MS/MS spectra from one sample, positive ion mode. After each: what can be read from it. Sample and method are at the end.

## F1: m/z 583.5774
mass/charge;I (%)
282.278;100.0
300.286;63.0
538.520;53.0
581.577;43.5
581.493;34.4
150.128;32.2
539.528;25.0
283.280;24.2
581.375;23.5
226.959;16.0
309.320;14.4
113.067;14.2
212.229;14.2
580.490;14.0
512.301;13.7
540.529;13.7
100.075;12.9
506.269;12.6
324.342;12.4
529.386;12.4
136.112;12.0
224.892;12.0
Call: Neutral losses: C2H7N to 538.520. Low-mass fragments fit 136.112 C9H14N+. Tentative formulas, best first: C36H75N2O3+ (score 0.29, explains 44%). Retention 809 s.

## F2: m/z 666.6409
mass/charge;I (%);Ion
311.295;100.0;C20H39O2+
666.637;78.9;precursor
312.297;26.7;
150.132;24.1;
466.122;12.9;
189.142;12.1;
631.226;9.6;
325.175;9.3;
663.564;9.0;
442.287;8.9;
623.037;8.9;
226.953;8.7;
551.344;8.7;
134.998;8.6;
375.938;8.6;
495.275;8.6;
664.694;8.6;
611.275;8.4;
471.102;8.3;
136.109;8.1;
282.281;8.0;C18H36NO+
664.661;8.0;
Call: Best ion formula, uncertain: C42H84NO4+. (p = 0.80). Retention 818 s.

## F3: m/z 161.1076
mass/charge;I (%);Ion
161.107;100.0;precursor
146.083;48.8;
135.104;31.0;
134.095;27.7;C9H12N+ (loss of HCN)
147.093;17.5;C9H11N2+ (loss of CH2)
148.117;16.2;
132.084;14.9;
119.071;13.5;
145.077;12.2;C9H9N2+ (loss of CH4)
150.122;8.9;
132.043;8.4;
118.063;7.3;
159.087;6.4;
Call: C10H13N2+; most likely C10H12N2 as [M+H]+. No structure assigned. (p = 0.88). Retention 854 s.
Possible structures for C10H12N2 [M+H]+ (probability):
  1,4-dimethyl-3,4-dihydro-2,7-naphthyridine, CC1=NCC(C)c2ccncc21 0.14
  2,2-dimethyl-1H-1,6-naphthyridine, CC1(C)C=Cc2cnccc2N1 0.06
  8-ethyl-7-methylimidazo[1,5-a]pyridine, CCc1c(C)ccn2cncc12 0.03
  not listed 0.77

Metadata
Organism or sample type: Streptococcus parasanguinis
Acquired on: maXis
Sample metadata: material: biofilm extract
Study: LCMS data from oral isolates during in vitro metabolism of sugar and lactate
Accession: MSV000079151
